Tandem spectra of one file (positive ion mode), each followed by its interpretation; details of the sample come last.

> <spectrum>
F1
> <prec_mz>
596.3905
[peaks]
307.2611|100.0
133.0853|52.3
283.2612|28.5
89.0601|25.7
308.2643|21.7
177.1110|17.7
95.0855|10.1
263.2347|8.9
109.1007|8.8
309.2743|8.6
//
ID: Small ions: 95.0855 C7H11+, 89.0601 C4H9O2+. Possible markers: 89.0601 (polyethylene glycol unit). Eluted at 485 s.

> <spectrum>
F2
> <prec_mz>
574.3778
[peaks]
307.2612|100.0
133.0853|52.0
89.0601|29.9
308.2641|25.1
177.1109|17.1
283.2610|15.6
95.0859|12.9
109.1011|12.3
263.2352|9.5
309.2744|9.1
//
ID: Tentative composition C27H52N5O8+. This spectrum alone may not be enough to confirm it. Estimated probability 0.60. Eluted at 487 s.

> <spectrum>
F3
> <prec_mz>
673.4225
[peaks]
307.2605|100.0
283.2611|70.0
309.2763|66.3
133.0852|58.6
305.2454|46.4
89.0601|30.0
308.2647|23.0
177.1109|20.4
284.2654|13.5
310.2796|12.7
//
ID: Small ions: 89.0601 C4H9O2+. Possible markers: 89.0601 (polyethylene glycol unit). Eluted at 488 s.

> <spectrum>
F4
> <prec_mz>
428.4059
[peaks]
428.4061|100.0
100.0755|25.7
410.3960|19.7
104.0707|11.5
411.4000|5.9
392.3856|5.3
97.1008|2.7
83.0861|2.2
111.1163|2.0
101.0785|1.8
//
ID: Neutral losses: H2O to 410.3960, 2 H2O to 392.3856. Small ions: 111.1163 C8H15+, 104.0707 C4H10NO2+, 97.1008 C7H13+, 83.0861 C6H11+. Eluted at 488 s.

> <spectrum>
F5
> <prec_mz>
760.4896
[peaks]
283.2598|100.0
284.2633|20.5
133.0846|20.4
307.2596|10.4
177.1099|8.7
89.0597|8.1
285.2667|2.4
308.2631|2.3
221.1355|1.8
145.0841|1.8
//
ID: Tentative composition C41H72NNaO8P+. Another ion of the same compound would help confirm this. Much of the strong signal is not assigned to this ion. Eluted at 492 s.

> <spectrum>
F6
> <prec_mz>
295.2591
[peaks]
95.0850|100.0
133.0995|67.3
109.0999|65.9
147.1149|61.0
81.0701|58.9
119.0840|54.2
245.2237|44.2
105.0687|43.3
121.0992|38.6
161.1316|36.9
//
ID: Small ions: 81.0701 C6H9+. Eluted at 495 s.

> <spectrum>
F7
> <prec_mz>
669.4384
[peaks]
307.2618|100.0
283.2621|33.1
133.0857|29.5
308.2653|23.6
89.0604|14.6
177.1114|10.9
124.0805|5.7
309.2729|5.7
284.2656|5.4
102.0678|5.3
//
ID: Small ions: 89.0604 C4H9O2+. Eluted at 496 s.

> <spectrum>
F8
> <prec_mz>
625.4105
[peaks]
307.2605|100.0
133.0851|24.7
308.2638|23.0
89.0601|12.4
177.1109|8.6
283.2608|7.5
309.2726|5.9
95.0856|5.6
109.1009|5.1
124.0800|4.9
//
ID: Ion C33H62KO8+, likely [M+K]+ of C33H62O8; structure open. Eluted at 498 s.

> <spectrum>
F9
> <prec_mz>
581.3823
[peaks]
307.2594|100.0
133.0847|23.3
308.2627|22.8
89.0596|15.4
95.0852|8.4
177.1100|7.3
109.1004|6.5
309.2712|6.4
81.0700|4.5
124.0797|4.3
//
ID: Main product ions: 109.1004 C8H13+, 95.0852 C7H11+, 81.0700 C6H9+. Ion C31H58KO7+, likely [M+K]+ of C31H58O7; structure open. Much of the strong signal is not assigned to this ion. Eluted at 501 s.

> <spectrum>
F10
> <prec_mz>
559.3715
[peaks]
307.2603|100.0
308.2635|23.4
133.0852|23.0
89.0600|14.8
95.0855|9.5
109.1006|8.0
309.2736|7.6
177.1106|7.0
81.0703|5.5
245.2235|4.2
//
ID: Small ions: 95.0855 C7H11+, 89.0600 C4H9O2+, 81.0703 C6H9+. Eluted at 503 s.

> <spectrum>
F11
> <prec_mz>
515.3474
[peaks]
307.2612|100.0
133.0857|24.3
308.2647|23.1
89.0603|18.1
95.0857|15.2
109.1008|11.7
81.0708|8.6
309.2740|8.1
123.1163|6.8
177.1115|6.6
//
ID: Small ions: 109.1008 C8H13+, 95.0857 C7H11+, 89.0603 C4H9O2+, 81.0708 C6H9+. Possible markers: 89.0603 (polyethylene glycol unit). Eluted at 504 s.

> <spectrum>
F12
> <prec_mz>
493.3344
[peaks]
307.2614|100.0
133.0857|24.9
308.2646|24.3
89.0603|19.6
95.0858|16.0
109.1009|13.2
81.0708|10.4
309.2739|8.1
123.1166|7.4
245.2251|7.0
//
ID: Small ions: 123.1166 C9H15+, 109.1009 C8H13+, 95.0858 C7H11+, 89.0603 C4H9O2+, 81.0708 C6H9+. Possible markers: 89.0603 (polyethylene glycol unit). Eluted at 505 s.

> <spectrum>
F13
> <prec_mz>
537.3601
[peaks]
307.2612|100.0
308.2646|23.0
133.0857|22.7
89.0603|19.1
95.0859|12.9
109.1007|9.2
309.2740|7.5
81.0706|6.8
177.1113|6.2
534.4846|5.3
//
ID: Small ions: 95.0859 C7H11+, 89.0603 C4H9O2+, 81.0706 C6H9+. Possible markers: 89.0603 (polyethylene glycol unit). Eluted at 505 s.

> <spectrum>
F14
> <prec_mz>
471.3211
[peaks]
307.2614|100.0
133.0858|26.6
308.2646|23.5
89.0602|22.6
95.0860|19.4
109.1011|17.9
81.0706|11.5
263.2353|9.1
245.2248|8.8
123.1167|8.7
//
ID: Small ions: 123.1167 C9H15+, 109.1011 C8H13+, 95.0860 C7H11+, 89.0602 C4H9O2+, 81.0706 C6H9+. Possible markers: 89.0602 (polyethylene glycol unit). Eluted at 506 s.

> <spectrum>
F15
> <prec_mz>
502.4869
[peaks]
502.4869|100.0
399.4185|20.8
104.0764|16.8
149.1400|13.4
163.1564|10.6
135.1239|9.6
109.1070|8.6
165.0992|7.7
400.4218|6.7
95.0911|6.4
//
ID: Small ions: 163.1564 C6H19N4O+, 149.1400 C5H17N4O+. Eluted at 529 s.

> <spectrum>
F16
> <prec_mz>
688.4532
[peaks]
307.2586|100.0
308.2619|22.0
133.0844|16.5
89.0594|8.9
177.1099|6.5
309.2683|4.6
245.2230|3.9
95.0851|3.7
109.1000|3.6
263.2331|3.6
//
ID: Tentative composition C36H67NO9P+. Another ion of the same compound would help confirm this. Much of the strong signal is not assigned to this ion. Eluted at 538 s.

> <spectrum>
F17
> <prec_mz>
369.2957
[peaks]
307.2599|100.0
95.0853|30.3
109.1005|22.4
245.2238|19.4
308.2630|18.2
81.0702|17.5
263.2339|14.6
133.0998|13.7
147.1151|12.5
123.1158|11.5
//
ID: Small ions: 95.0853 C7H11+, 81.0702 C6H9+. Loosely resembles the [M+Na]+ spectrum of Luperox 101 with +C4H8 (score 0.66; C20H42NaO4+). Eluted at 552 s.

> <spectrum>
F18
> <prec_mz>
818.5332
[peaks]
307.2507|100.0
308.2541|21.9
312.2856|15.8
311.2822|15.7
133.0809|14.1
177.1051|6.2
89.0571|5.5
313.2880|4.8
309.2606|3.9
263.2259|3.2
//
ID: Ion C44H78NNaO9P+, likely [M+Na]+ of C44H78NO9P; structure open. This scan alone may not settle the call. Estimated probability 0.75. Eluted at 560 s.

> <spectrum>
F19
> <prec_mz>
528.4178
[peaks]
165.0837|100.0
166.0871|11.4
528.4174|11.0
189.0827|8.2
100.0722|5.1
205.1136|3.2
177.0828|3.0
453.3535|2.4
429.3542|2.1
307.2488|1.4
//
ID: Tentative formulas, best first: C30H59NO4P+ 0.24. Eluted at 563 s.

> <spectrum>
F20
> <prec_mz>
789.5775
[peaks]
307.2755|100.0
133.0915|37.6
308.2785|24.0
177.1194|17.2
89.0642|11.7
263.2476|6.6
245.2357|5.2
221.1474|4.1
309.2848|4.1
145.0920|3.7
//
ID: Tentative composition C42H82N2O9P+. Another ion of the same compound would help confirm this. Estimated probability 0.69. Eluted at 586 s.

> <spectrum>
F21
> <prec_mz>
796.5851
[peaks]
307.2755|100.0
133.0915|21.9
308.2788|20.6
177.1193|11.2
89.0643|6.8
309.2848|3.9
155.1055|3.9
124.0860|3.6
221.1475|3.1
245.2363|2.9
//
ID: Tentative composition C45H83NO8P+. Estimated probability 0.51. Eluted at 597 s.

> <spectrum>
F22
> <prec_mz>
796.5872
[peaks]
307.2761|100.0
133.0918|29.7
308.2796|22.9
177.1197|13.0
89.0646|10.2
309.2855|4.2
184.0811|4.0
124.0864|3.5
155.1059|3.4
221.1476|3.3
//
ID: Tentative composition C45H83NO8P+. Estimated probability 0.51. Eluted at 598 s.

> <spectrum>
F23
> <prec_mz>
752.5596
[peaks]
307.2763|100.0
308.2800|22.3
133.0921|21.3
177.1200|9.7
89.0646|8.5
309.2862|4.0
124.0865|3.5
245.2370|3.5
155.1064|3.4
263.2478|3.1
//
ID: Tentative composition C43H79NO7P+. This scan alone may not settle the call. Estimated probability 0.90. Eluted at 600 s.

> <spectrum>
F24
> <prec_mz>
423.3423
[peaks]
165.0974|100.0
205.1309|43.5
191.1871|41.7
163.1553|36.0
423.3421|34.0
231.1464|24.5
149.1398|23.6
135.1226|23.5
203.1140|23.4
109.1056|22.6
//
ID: Small ions: 163.1553 C6H19N4O+, 149.1398 C5H17N4O+. Eluted at 616 s.

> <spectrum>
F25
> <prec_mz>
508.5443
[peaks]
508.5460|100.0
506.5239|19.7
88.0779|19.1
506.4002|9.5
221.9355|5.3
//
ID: The ion is C34H70NO+. This scan alone may not settle the call. Eluted at 786 s.

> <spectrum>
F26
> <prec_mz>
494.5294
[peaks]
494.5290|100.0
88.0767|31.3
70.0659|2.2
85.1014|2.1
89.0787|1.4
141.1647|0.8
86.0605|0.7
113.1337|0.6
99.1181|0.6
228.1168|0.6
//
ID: Tentative formulas, best first: C33H68NO+ 0.89. The first would be C33H67NO as [M+H]+. Assuming C33H68NO+: main product ions: 88.0767 C4H10NO+, 85.1014 C6H13+, 70.0659 C4H8N+. Eluted at 786 s.

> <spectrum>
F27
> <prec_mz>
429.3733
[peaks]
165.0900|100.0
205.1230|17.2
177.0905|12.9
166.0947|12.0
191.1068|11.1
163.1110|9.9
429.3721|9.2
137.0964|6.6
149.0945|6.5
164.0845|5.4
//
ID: Fragment formulas: 205.1230 C13H17O2+, 177.0905 C11H13O2+. The ion is C29H49O2+. Eluted at 788 s.

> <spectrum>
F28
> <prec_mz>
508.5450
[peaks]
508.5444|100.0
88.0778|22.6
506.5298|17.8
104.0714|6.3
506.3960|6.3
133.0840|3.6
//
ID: The ion is C34H70NO+. This scan alone may not settle the call. Eluted at 792 s.

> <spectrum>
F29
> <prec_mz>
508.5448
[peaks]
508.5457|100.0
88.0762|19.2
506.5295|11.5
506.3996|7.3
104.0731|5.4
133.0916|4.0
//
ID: The ion is C34H70NO+. Eluted at 794 s.

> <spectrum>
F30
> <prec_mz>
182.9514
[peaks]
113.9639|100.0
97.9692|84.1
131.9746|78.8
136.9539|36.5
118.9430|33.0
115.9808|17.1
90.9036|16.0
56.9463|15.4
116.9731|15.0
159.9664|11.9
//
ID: Reads as inorganic or metal-containing ion. Estimated probability 0.80. Eluted at 812 s.

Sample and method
Source given for the study: food metagenome
Mass spectrometer: maXis
Extract: ethanol-water
Method: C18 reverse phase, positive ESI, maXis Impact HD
Project: GFOP - Food - Plate1-26;28
Repository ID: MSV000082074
